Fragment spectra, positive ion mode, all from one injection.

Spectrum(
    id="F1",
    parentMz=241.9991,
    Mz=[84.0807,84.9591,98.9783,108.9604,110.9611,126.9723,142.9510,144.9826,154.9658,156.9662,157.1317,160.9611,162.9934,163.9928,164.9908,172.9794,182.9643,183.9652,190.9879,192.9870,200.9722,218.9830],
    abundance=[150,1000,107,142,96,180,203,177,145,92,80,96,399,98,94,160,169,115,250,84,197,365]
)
Likely inorganic or metal-containing ion. Confidence 0.80. Retention 13 s.

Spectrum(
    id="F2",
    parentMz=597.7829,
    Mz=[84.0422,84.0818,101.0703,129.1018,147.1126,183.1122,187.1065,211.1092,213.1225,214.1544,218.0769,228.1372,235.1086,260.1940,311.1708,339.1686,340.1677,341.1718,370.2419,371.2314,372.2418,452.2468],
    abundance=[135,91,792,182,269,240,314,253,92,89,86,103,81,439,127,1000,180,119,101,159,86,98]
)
Small ions: 147.1126 C6H15N2O2+, 129.1018 C6H13N2O+, 101.0703 C4H9N2O+. No formula scored well. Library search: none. Retention 174 s.

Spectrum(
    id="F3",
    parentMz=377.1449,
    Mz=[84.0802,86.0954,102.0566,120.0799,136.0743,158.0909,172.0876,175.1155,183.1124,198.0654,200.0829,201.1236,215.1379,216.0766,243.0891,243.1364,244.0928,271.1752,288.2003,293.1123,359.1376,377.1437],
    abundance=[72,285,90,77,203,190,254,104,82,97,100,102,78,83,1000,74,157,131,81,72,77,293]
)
[M+H]+ of C17H20N4O6, probably Riboflavin, Cc1cc2nc3c(=O)[nH]c(=O)nc-3n(CC(O)C(O)C(O)CO)c2cc1C. Likely class: Pteridines and derivatives. Confidence 0.73. Retention 177 s.
Possible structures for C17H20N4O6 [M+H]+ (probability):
- Riboflavin, Cc1cc2nc3c(=O)[nH]c(=O)nc-3n(CC(O)C(O)C(O)CO)c2cc1C, p=0.73
- Cc1cc2nc3[nH]c(=O)n(CC(O)C(O)C(O)CO)c(=O)c3nc2cc1C, p=0.06
- Cc1cc2nc(-c3nnco3)c(=O)n(CC(O)C(O)C(O)CO)c2cc1C, p=0.03
- none of these, p=0.18
Peak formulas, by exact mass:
- 84.0802 C5H10N+
- 86.0954 C5H12N+
- 120.0799 C8H10N+
- 172.0876 C12H12O+•
- 183.1124 C9H15N2O2+
- 198.0654 C11H8N3O+
- 200.0829 C13H12O2+•
- 201.1236 C9H17N2O3+
- 216.0766 C11H10N3O2+
- 243.0891 C14H13NO3+•
- 293.1123 C14H17N2O5+
- 377.1437 C17H21N4O6+ (precursor)

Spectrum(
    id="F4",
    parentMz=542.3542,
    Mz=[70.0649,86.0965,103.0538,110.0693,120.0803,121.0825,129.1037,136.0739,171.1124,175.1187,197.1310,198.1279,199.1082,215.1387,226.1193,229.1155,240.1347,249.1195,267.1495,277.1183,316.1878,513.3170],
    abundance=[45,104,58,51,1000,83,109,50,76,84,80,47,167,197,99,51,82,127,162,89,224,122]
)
Ion formula probably C26H48N5O7+. The call may need more than this one scan. Confidence 0.72. Retention 206 s.
Peak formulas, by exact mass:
- 70.0649 C4H8N+
- 86.0965 C5H12N+
- 103.0538 C8H7+
- 120.0803 C8H10N+
- 171.1124 C8H15N2O2+
- 175.1187 C6H15N4O2+
- 197.1310 C15H17+
- 198.1279 C14H16N+
- 215.1387 C10H19N2O3+
- 249.1195 C8H17N4O5+
- 267.1495 C17H19N2O+
- 277.1183 C14H17N2O4+

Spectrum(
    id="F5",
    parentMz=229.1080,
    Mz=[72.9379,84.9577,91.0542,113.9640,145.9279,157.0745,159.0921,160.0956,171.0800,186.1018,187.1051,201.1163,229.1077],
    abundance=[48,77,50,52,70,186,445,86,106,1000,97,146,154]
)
Ion formula probably C12H13N4O+. The call may need more than this one scan. Confidence 0.84. Retention 236 s.
Peak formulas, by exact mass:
- 91.0542 C7H7+
- 159.0921 C10H11N2+
- 186.1018 C11H12N3+
- 229.1077 C12H13N4O+ (precursor)

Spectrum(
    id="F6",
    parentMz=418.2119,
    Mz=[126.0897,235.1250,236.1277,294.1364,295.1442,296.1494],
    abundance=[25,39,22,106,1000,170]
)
No formula scored well. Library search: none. Retention 246 s.

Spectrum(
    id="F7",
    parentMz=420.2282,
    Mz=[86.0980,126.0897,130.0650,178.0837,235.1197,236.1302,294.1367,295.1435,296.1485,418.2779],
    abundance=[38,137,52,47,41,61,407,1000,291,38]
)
Ion formula probably C25H30N3O3+. Confidence 0.71. Retention 247 s.
Peak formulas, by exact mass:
- 130.0650 C9H8N+
- 294.1367 C18H18N2O2+•
- 295.1435 C18H19N2O2+

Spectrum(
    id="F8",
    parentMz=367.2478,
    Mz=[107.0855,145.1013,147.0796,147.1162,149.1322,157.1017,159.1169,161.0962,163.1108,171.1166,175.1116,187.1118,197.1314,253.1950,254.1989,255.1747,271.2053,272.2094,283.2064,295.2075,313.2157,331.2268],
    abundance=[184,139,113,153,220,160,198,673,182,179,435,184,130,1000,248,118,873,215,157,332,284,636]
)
Tentatively Cortolone, CC12CCC(O)CC1CCC1C2C(=O)CC2(C)C1CCC2(O)C(O)CO (C21H34O5, [M+H]+). Likely class: Steroids and steroid derivatives. Confidence 0.55. Retention 262 s.
Possible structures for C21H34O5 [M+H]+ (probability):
- Cortolone, CC12CCC(O)CC1CCC1C2C(=O)CC2(C)C1CCC2(O)C(O)CO, p=0.55
- none of these, p=0.45
Peak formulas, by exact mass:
- 107.0855 C8H11+
- 145.1013 C11H13+
- 147.0796 C10H11O+
- 147.1162 C11H15+
- 149.1322 C11H17+
- 157.1017 C12H13+
- 159.1169 C12H15+
- 161.0962 C11H13O+
- 163.1108 C11H15O+
- 171.1166 C13H15+
- 175.1116 C12H15O+
- 187.1118 C13H15O+
- 197.1314 C15H17+
- 253.1950 C19H25+
- 255.1747 C18H23O+
- 271.2053 C19H27O+
- 313.2157 C21H29O2+
- 331.2268 C21H31O3+

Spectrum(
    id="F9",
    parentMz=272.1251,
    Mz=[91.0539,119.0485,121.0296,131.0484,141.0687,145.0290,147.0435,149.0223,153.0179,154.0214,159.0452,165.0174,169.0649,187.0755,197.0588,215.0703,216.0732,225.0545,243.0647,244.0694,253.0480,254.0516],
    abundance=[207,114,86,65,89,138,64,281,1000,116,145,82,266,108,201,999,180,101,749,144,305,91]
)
Likely calcium adduct ion: CaC8H23N3O3Na+. Confidence 0.51. Retention 266 s.

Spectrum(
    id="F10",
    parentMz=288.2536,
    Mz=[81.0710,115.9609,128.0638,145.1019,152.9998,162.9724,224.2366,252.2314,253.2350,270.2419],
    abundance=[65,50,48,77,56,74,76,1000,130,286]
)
Ion C16H34NO3+, likely [M+H]+ of C16H33NO3; structure open. A better scan would help confirm this. Confidence 0.87. Retention 268 s.
Peak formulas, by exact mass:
- 224.2366 C15H30N+
- 252.2314 C16H30NO+
- 270.2419 C16H32NO2+

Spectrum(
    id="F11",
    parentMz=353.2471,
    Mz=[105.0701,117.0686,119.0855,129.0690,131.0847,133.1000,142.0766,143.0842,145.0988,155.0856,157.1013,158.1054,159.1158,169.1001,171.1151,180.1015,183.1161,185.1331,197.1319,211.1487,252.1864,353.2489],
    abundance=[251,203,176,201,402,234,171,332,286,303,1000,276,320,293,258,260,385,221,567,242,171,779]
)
Candidate ion formulas, none certain: C24H33O2+, score 0.76. Under C24H33O2+: fragment formulas: 197.1319 C15H17+, 183.1161 C14H15+, 169.1001 C13H13+, 159.1158 C12H15+, 157.1013 C12H13+, 155.0856 C12H11+, 143.0842 C11H11+, 133.1000 C10H13+, 131.0847 C10H11+, 129.0690 C10H9+, 119.0855 C9H11+, 117.0686 C9H9+, 105.0701 C8H9+. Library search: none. Retention 272 s.

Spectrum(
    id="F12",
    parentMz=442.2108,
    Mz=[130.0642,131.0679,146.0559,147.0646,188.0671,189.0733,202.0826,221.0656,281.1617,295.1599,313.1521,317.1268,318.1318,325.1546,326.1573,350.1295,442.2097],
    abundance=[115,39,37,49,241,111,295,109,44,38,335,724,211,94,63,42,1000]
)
Ion C25H29N3NaO3+, likely [M+Na]+ of C25H29N3O3; structure open. Confidence 0.77. Retention 306 s.
Peak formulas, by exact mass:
- 130.0642 C9H8N+
- 146.0559 C4H8N3O3+
- 188.0671 C9H11NNaO2+
- 202.0826 C10H13NNaO2+
- 281.1617 C16H22N2NaO+
- 317.1268 C20H17N2O2+
- 442.2097 C25H29N3NaO3+ (precursor)

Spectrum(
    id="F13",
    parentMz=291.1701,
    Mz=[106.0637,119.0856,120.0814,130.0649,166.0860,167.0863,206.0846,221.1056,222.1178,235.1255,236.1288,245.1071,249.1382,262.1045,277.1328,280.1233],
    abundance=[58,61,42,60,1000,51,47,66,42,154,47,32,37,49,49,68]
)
Ion formula probably C16H23N2O3+. Possibly formed in the source. Confidence 0.60. Retention 307 s.
Peak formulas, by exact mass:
- 119.0856 C9H11+
- 130.0649 C9H8N+
- 166.0860 C9H12NO2+
- 221.1056 C15H13N2+

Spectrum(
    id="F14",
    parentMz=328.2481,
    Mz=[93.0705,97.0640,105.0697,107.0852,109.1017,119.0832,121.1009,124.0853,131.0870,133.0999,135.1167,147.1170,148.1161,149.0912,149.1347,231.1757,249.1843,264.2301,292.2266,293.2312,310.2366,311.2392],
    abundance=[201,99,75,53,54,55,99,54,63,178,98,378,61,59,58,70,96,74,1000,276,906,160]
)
A weak lead: NAE 16:2;O2, C18H33NO4, [M+H]+. Confidence 0.64. Retention 314 s.
Peak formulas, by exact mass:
- 93.0705 C7H9+
- 97.0640 C6H9O+
- 105.0697 C8H9+
- 107.0852 C8H11+
- 109.1017 C8H13+
- 121.1009 C9H13+
- 133.0999 C10H13+
- 135.1167 C10H15+
- 147.1170 C11H15+
- 249.1843 C16H25O2+
- 264.2301 C17H30NO+
- 292.2266 C18H30NO2+
- 310.2366 C18H32NO3+

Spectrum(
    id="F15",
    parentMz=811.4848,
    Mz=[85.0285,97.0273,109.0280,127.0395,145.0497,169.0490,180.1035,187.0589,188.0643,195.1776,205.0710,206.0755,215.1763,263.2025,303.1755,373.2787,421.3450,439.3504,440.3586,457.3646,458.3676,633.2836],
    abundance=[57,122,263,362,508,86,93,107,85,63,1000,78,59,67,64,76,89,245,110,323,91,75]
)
Ion C43H71O14+, likely [M+H]+ of C43H70O14; structure open. A better scan would help confirm this. Confidence 0.82. Retention 325 s.
Peak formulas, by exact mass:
- 85.0285 C4H5O2+
- 97.0273 C5H5O2+
- 109.0280 C6H5O2+
- 127.0395 C6H7O3+
- 145.0497 C6H9O4+
- 169.0490 C8H9O4+
- 187.0589 C8H11O5+
- 205.0710 C8H13O6+
- 421.3450 C30H45O+
- 457.3646 C30H49O3+

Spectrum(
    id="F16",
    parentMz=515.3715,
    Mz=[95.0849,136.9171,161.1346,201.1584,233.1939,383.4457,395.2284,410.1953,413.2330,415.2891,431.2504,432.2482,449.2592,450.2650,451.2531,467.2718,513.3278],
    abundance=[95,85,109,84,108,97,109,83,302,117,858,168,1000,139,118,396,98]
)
Ion formula probably C32H51O5+. A better scan would help confirm this. Some main peaks are unassigned, so the spectrum may be mixed. Retention 362 s.

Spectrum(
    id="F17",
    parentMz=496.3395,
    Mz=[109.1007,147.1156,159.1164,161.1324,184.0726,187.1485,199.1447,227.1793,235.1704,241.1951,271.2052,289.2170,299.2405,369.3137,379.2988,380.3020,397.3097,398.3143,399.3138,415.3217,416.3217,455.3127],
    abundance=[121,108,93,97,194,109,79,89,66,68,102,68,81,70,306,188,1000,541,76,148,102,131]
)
Ion formula probably C24H51NO7P+. Confidence 0.58. Retention 396 s.
Peak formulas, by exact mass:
- 109.1007 C8H13+
- 147.1156 C11H15+
- 159.1164 C12H15+
- 161.1324 C12H17+
- 184.0726 C5H15NO4P+
- 187.1485 C14H19+
- 227.1793 C17H23+
- 241.1951 C18H25+
- 271.2052 C19H27O+
- 455.3127 C22H48O7P+

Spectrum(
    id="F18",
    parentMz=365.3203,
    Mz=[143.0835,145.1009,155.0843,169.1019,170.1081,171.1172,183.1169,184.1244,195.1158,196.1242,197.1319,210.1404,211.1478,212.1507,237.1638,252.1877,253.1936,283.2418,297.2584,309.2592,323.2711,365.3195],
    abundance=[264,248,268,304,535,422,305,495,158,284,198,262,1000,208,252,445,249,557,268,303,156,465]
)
Ion formula probably C27H41+. Confidence 0.75. Retention 403 s.
Possible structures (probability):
- Cc1cc2c(c3c1C(C(C)CCCC(C)C)CC3)CCC1CC(O)CCC21C as [M+H-H2O]+, p=0.09
- Cc1c2c(cc3c1CCC1(C)C3CCC1C(C)CCCC(C)C)C=CCC2 as [M+H]+, p=0.05
- none of these, p=0.86
Peak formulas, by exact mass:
- 145.1009 C11H13+
- 155.0843 C12H11+
- 170.1081 C13H14+•
- 171.1172 C13H15+
- 183.1169 C14H15+
- 184.1244 C14H16+•
- 195.1158 C15H15+
- 196.1242 C15H16+•
- 197.1319 C15H17+
- 210.1404 C16H18+•
- 211.1478 C16H19+
- 237.1638 C18H21+
- 252.1877 C19H24+•
- 253.1936 C19H25+
- 283.2418 C21H31+
- 323.2711 C24H35+
- 365.3195 C27H41+ (precursor)

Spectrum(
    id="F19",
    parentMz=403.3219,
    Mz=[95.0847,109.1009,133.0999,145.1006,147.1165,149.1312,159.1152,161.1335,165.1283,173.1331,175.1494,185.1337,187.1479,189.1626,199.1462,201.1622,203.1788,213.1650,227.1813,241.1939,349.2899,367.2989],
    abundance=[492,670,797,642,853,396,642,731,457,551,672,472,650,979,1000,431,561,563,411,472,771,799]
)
Ion formula probably C26H43O3+. Retention 407 s.

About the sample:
Species: Acinonyx jubatus
Acquired on: maXis
Run details: time: DAY 15; health: healthy; method: C18 positive ESI maXis; material: feces; treatment: diet change to new meat diet
Data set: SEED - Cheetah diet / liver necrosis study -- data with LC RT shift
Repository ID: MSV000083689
